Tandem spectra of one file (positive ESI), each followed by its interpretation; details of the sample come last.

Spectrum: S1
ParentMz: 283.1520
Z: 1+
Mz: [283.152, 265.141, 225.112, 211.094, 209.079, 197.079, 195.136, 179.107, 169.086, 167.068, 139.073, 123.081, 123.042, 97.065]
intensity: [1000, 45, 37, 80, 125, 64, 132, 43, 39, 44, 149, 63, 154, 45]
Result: Ion C13H24NaO5+, likely [M+Na]+ of C13H24O5; structure open. (p = 0.80). Eluted at 156 s.
Peak assignments: 97.065 C6H9O+ | 123.042 C5H8NaO2+ | 139.073 C6H12NaO2+ | 167.068 C7H12NaO3+ | 169.086 C9H13O3+ | 179.107 C11H15O2+ | 195.136 C10H20NaO2+ | 197.079 C8H14NaO4+ | 209.079 C9H14NaO4+ | 211.094 C9H16NaO4+ | 265.141 C13H22NaO4+ | 283.152 C13H24NaO5+ precursor

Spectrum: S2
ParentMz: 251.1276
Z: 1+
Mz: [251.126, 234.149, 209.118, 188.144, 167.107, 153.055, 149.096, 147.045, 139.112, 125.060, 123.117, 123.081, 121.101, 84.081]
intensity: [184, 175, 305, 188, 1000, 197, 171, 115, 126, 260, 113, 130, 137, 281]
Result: Neutral losses: C2H2O to 209.118. Fragments with one fitting formula: 153.055 C8H9O3+, 149.096 C10H13O+, 139.112 C9H15O+, 125.060 C7H9O2+, 123.117 C9H15+, 121.101 C9H13+, 84.081 C5H10N+. Formula: undetermined. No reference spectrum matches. Eluted at 158 s.

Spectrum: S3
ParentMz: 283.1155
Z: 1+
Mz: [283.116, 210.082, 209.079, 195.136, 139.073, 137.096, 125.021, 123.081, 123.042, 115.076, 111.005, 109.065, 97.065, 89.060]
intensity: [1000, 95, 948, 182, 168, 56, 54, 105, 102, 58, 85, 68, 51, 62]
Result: Ion C12H20NaO6+, likely [M+Na]+ of C12H20O6; structure open. (p = 0.87). Eluted at 158 s.
Peak assignments: 89.060 C4H9O2+ | 97.065 C6H9O+ | 109.065 C7H9O+ | 111.005 C3H4NaO3+ | 115.076 C6H11O2+ | 123.042 C5H8NaO2+ | 125.021 C4H6NaO3+ | 137.096 C9H13O+ | 139.073 C6H12NaO2+ | 195.136 C10H20NaO2+ | 209.079 C9H14NaO4+ | 283.116 C12H20NaO6+ precursor

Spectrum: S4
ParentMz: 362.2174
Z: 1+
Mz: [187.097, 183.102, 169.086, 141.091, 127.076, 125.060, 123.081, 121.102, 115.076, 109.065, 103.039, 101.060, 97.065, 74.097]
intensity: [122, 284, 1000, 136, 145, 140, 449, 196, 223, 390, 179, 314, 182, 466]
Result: Ion formula probably C17H32NO7+. (p = 0.80). Eluted at 158 s.
Peak assignments: 97.065 C6H9O+ | 101.060 C5H9O2+ | 103.039 C4H7O3+ | 109.065 C7H9O+ | 115.076 C6H11O2+ | 121.102 C9H13+ | 125.060 C7H9O2+ | 127.076 C7H11O2+ | 141.091 C8H13O2+ | 169.086 C9H13O3+ | 183.102 C10H15O3+ | 187.097 C9H15O4+

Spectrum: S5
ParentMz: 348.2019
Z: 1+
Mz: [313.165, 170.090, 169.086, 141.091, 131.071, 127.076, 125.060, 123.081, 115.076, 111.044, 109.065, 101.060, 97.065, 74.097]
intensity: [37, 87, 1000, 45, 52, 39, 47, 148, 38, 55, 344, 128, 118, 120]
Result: Ion C16H30NO7+, likely [M+NH4]+ of C16H26O7; structure open. (p = 0.77). Eluted at 159 s.
Peak assignments: 97.065 C6H9O+ | 101.060 C5H9O2+ | 109.065 C7H9O+ | 111.044 C6H7O2+ | 125.060 C7H9O2+ | 131.071 C6H11O3+ | 141.091 C8H13O2+ | 169.086 C9H13O3+

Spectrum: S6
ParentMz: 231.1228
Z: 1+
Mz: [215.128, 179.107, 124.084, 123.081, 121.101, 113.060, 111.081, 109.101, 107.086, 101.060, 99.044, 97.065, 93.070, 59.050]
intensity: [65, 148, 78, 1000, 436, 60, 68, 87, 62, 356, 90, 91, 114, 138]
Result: Ion formula probably C11H19O5+. (p = 0.62). Eluted at 159 s.
Peak assignments: 59.050 C3H7O+ | 93.070 C7H9+ | 97.065 C6H9O+ | 99.044 C5H7O2+ | 101.060 C5H9O2+ | 107.086 C8H11+ | 109.101 C8H13+ | 111.081 C7H11O+ | 113.060 C6H9O2+ | 121.101 C9H13+

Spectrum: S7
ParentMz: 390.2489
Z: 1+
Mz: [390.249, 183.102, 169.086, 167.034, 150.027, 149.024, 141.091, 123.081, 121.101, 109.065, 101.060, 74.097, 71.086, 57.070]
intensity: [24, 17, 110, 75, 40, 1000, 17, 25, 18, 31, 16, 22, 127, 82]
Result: Ion formula probably C19H36NO7+. A better scan would help confirm this. (p = 0.80). Eluted at 159 s.
Peak assignments: 57.070 C4H9+ | 71.086 C5H11+ | 149.024 C8H5O3+ | 167.034 C8H7O4+ | 169.086 C9H13O3+ | 390.249 C19H36NO7+ precursor

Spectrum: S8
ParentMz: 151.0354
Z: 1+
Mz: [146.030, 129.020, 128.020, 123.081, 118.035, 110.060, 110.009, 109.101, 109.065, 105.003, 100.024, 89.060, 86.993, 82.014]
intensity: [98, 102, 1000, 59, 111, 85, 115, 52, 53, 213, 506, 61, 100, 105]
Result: Probably not a sample metabolite as such: magnesium adduct ion, MgC5H7N2O2+. (p = 0.79). Eluted at 160 s.

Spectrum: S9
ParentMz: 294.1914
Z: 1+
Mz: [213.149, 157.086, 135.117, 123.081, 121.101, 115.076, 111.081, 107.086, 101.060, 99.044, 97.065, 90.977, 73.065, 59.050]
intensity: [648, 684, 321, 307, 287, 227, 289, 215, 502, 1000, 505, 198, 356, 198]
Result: Ion formula probably C13H28NO6+. (p = 0.82). Eluted at 164 s.
Peak assignments: 59.050 C3H7O+ | 73.065 C4H9O+ | 97.065 C6H9O+ | 99.044 C5H7O2+ | 101.060 C5H9O2+ | 107.086 C8H11+ | 111.081 C7H11O+ | 115.076 C6H11O2+ | 121.101 C9H13+ | 135.117 C10H15+ | 157.086 C8H13O3+ | 213.149 C12H21O3+

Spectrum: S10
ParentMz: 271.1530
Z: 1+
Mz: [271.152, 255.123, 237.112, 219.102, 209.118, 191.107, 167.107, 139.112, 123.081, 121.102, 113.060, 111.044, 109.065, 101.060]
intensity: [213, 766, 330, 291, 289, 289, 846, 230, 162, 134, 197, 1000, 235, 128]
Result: Fragments with one fitting formula: 139.112 C9H15O+, 121.102 C9H13+, 113.060 C6H9O2+, 111.044 C6H7O2+, 109.065 C7H9O+, 101.060 C5H9O2+. Formula: undetermined. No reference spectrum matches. Eluted at 165 s.

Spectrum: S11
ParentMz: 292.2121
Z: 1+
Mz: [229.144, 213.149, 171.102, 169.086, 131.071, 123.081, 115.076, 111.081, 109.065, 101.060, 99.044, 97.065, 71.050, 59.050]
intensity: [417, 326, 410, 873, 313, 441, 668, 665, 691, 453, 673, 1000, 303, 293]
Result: Ion C14H30NO5+, likely [M+NH4]+ of C14H26O5; structure open. (p = 0.75). Eluted at 165 s.
Peak assignments: 59.050 C3H7O+ | 71.050 C4H7O+ | 97.065 C6H9O+ | 99.044 C5H7O2+ | 101.060 C5H9O2+ | 109.065 C7H9O+ | 111.081 C7H11O+ | 115.076 C6H11O2+ | 131.071 C6H11O3+ | 213.149 C12H21O3+ | 229.144 C12H21O4+

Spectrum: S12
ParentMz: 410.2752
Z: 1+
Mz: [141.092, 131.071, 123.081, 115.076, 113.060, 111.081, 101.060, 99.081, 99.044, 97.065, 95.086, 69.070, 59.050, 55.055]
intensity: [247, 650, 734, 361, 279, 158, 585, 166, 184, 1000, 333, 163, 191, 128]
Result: Ion C19H40NO8+, likely [M+NH4]+ of C19H36O8; structure open. (p = 0.81). Eluted at 167 s.
Peak assignments: 55.055 C4H7+ | 59.050 C3H7O+ | 69.070 C5H9+ | 95.086 C7H11+ | 97.065 C6H9O+ | 99.044 C5H7O2+ | 99.081 C6H11O+ | 101.060 C5H9O2+ | 111.081 C7H11O+ | 113.060 C6H9O2+ | 115.076 C6H11O2+ | 131.071 C6H11O3+ | 141.092 C8H13O2+

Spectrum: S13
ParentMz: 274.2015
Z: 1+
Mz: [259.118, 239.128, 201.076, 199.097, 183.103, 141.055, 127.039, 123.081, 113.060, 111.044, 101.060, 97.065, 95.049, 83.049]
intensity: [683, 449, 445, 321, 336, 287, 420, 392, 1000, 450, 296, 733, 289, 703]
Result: Ion formula probably C14H28NO4+. (p = 0.65). Eluted at 167 s.
Peak assignments: 83.049 C5H7O+ | 95.049 C6H7O+ | 97.065 C6H9O+ | 101.060 C5H9O2+ | 111.044 C6H7O2+ | 113.060 C6H9O2+ | 127.039 C6H7O3+ | 141.055 C7H9O3+

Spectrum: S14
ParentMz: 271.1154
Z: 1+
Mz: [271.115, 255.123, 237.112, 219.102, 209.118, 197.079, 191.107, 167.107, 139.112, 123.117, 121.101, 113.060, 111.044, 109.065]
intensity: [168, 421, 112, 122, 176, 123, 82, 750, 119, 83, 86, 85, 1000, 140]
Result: Ion C11H20NaO6+, likely [M+Na]+ of C11H20O6; structure open. A better scan would help confirm this. (p = 0.71). Eluted at 168 s.
Peak assignments: 109.065 C7H9O+ | 111.044 C6H7O2+ | 113.060 C6H9O2+ | 121.101 C9H13+ | 123.117 C9H15+ | 139.112 C9H15O+ | 167.107 C10H15O2+ | 197.079 C8H14NaO4+ | 271.115 C11H20NaO6+ precursor

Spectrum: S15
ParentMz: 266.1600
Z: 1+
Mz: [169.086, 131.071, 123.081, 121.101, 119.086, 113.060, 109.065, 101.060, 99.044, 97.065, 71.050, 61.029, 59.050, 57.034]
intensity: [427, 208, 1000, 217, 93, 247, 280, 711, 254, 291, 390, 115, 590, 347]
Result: Ion C11H24NO6+, likely [M+NH4]+ of C11H20O6; structure open. (p = 0.89). Eluted at 168 s.
Peak assignments: 57.034 C3H5O+ | 59.050 C3H7O+ | 61.029 C2H5O2+ | 71.050 C4H7O+ | 97.065 C6H9O+ | 99.044 C5H7O2+ | 101.060 C5H9O2+ | 109.065 C7H9O+ | 113.060 C6H9O2+ | 119.086 C9H11+ | 121.101 C9H13+ | 131.071 C6H11O3+ | 169.086 C9H13O3+

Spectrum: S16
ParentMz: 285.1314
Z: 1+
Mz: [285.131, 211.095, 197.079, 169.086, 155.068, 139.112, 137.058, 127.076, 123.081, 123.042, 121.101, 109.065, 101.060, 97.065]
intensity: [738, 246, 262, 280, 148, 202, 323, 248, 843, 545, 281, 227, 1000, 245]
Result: Ion formula probably C12H22NaO6+. A better scan would help confirm this. (p = 0.69). Eluted at 169 s.
Peak assignments: 97.065 C6H9O+ | 101.060 C5H9O2+ | 109.065 C7H9O+ | 121.101 C9H13+ | 123.042 C5H8NaO2+ | 127.076 C7H11O2+ | 137.058 C6H10NaO2+ | 139.112 C9H15O+ | 155.068 C6H12NaO3+ | 169.086 C9H13O3+ | 197.079 C8H14NaO4+ | 211.095 C9H16NaO4+ | 285.131 C12H22NaO6+ precursor

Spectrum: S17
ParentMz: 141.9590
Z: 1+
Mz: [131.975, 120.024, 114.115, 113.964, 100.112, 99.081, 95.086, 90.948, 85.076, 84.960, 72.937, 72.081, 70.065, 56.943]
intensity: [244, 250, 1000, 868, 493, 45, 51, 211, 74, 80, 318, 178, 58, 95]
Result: Likely inorganic or metal-containing ion. (p = 0.80). Eluted at 169 s.

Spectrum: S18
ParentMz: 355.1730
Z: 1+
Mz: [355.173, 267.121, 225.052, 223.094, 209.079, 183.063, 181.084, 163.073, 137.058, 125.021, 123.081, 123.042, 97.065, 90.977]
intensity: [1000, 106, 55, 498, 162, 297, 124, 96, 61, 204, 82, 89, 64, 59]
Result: Ion C16H28NaO7+, likely [M+Na]+ of C16H28O7; structure open. (p = 0.74). Eluted at 170 s.
Peak assignments: 97.065 C6H9O+ | 123.042 C5H8NaO2+ | 125.021 C4H6NaO3+ | 137.058 C6H10NaO2+ | 163.073 C8H12NaO2+ | 181.084 C8H14NaO3+ | 183.063 C7H12NaO4+ | 209.079 C9H14NaO4+ | 223.094 C10H16NaO4+ | 267.121 C12H20NaO5+ | 355.173 C16H28NaO7+ precursor

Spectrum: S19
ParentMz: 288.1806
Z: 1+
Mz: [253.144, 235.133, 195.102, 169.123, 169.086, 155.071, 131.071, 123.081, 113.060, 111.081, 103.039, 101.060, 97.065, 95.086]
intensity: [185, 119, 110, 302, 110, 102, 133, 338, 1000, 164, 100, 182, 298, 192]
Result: Ion formula probably C14H26NO5+. A better scan would help confirm this. (p = 0.77). Eluted at 170 s.
Peak assignments: 95.086 C7H11+ | 97.065 C6H9O+ | 101.060 C5H9O2+ | 103.039 C4H7O3+ | 111.081 C7H11O+ | 113.060 C6H9O2+ | 131.071 C6H11O3+ | 155.071 C8H11O3+ | 169.086 C9H13O3+ | 169.123 C10H17O2+ | 195.102 C11H15O3+ | 235.133 C14H19O3+ | 253.144 C14H21O4+

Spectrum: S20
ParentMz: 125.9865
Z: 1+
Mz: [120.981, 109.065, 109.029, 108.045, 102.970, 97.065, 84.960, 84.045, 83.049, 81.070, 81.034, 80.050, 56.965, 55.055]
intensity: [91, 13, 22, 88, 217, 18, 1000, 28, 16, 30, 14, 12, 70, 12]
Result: Probably not a sample metabolite as such: calcium adduct ion, CaC3H4NO2+. (p = 0.65). Eluted at 171 s.

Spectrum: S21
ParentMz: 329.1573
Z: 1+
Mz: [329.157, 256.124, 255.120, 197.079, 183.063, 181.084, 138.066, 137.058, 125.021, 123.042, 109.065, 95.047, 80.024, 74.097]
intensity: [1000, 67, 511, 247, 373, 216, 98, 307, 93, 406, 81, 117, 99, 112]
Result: Ion C14H26NaO7+, likely [M+Na]+ of C14H26O7; structure open. (p = 0.80). Eluted at 173 s.
Peak assignments: 95.047 C4H8NaO+ | 109.065 C7H9O+ | 123.042 C5H8NaO2+ | 125.021 C4H6NaO3+ | 137.058 C6H10NaO2+ | 181.084 C8H14NaO3+ | 183.063 C7H12NaO4+ | 197.079 C8H14NaO4+ | 255.120 C11H20NaO5+ | 329.157 C14H26NaO7+ precursor

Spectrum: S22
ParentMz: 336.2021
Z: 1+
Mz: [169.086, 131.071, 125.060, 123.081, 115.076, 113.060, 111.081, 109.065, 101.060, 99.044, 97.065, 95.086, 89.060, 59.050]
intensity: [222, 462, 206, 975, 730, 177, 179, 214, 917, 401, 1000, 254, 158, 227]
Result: Ion C15H30NO7+, likely [M+NH4]+ of C15H26O7; structure open. (p = 0.87). Eluted at 173 s.
Peak assignments: 59.050 C3H7O+ | 89.060 C4H9O2+ | 95.086 C7H11+ | 97.065 C6H9O+ | 99.044 C5H7O2+ | 101.060 C5H9O2+ | 109.065 C7H9O+ | 111.081 C7H11O+ | 113.060 C6H9O2+ | 115.076 C6H11O2+ | 125.060 C7H9O2+ | 131.071 C6H11O3+ | 169.086 C9H13O3+

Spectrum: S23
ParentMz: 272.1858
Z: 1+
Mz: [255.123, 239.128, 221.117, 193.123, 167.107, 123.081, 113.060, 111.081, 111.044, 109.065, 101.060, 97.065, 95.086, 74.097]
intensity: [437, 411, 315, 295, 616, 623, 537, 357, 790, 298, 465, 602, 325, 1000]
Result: Ion formula probably C14H26NO4+. (p = 0.59). Eluted at 174 s.
Peak assignments: 95.086 C7H11+ | 97.065 C6H9O+ | 101.060 C5H9O2+ | 109.065 C7H9O+ | 111.044 C6H7O2+ | 111.081 C7H11O+ | 113.060 C6H9O2+ | 167.107 C10H15O2+ | 193.123 C12H17O2+

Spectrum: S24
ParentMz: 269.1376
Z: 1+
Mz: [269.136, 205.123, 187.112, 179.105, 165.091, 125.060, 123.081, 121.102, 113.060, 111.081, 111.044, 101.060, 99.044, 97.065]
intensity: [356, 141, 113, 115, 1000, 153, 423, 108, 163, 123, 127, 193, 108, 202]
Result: Ion formula probably C14H21O5+. Another ion of the same compound would help confirm this. (p = 0.90). Eluted at 174 s.
Peak assignments: 97.065 C6H9O+ | 99.044 C5H7O2+ | 101.060 C5H9O2+ | 111.044 C6H7O2+ | 111.081 C7H11O+ | 113.060 C6H9O2+ | 121.102 C9H13+ | 125.060 C7H9O2+ | 165.091 C10H13O2+ | 187.112 C13H15O+ | 205.123 C13H17O2+ | 269.136 C14H21O5+ precursor

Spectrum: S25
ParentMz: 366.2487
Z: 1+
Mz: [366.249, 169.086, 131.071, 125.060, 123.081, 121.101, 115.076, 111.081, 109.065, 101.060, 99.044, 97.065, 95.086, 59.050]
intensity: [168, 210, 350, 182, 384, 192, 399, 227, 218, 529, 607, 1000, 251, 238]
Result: Ion C17H36NO7+, likely [M+NH4]+ of C17H32O7; structure open. (p = 0.87). Eluted at 174 s.
Peak assignments: 59.050 C3H7O+ | 95.086 C7H11+ | 97.065 C6H9O+ | 99.044 C5H7O2+ | 101.060 C5H9O2+ | 109.065 C7H9O+ | 111.081 C7H11O+ | 115.076 C6H11O2+ | 121.101 C9H13+ | 125.060 C7H9O2+ | 131.071 C6H11O3+ | 169.086 C9H13O3+ | 366.249 C17H36NO7+ precursor

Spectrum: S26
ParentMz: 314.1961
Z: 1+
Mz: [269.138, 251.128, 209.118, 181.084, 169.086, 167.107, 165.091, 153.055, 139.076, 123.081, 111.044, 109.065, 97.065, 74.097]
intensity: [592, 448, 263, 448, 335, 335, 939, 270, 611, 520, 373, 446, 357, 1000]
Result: The ion is C16H28NO5+. A better scan would help confirm this. (p = 0.92). Eluted at 175 s.
Peak assignments: 97.065 C6H9O+ | 109.065 C7H9O+ | 111.044 C6H7O2+ | 139.076 C8H11O2+ | 153.055 C8H9O3+ | 165.091 C10H13O2+ | 167.107 C10H15O2+ | 169.086 C9H13O3+ | 209.118 C12H17O3+ | 251.128 C14H19O4+ | 269.138 C14H21O5+

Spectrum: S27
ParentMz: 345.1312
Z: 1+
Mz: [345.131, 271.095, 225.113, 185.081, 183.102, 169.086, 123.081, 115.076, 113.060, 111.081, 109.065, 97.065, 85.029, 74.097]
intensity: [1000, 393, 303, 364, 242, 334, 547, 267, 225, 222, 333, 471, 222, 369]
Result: Ion formula probably C17H22NaO6+. (p = 0.77). Eluted at 175 s.
Peak assignments: 85.029 C4H5O2+ | 97.065 C6H9O+ | 109.065 C7H9O+ | 111.081 C7H11O+ | 113.060 C6H9O2+ | 115.076 C6H11O2+ | 169.086 C9H13O3+ | 183.102 C10H15O3+ | 185.081 C9H13O4+ | 225.113 C12H17O4+ | 271.095 C14H16NaO4+ | 345.131 C17H22NaO6+ precursor

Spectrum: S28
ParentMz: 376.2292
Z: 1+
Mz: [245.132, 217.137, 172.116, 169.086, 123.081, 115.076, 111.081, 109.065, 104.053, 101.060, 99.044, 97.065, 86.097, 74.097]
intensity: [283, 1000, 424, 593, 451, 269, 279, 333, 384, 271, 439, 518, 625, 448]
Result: Fragments with one fitting formula: 115.076 C6H11O2+, 111.081 C7H11O+, 109.065 C7H9O+, 101.060 C5H9O2+, 99.044 C5H7O2+, 97.065 C6H9O+, 86.097 C5H12N+, 74.097 C4H12N+. Formula: undetermined. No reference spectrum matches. Eluted at 175 s.

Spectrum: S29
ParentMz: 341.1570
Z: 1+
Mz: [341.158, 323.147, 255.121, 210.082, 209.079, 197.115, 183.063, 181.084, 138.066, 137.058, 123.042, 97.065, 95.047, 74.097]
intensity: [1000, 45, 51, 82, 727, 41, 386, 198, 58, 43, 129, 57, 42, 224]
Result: Ion C15H26NaO7+, likely [M+Na]+ of C15H26O7; structure open. (p = 0.79). Eluted at 176 s.
Peak assignments: 95.047 C4H8NaO+ | 97.065 C6H9O+ | 123.042 C5H8NaO2+ | 137.058 C6H10NaO2+ | 181.084 C8H14NaO3+ | 183.063 C7H12NaO4+ | 197.115 C9H18NaO3+ | 209.079 C9H14NaO4+ | 255.121 C11H20NaO5+ | 323.147 C15H24NaO6+ | 341.158 C15H26NaO7+ precursor

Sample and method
Sample origin: Mus musculus
Mass spectrometer: Q Exactive
Material: feces
Title: Mono-Colonized GF Reporter Mice
Tags: Germ-free, Mouse
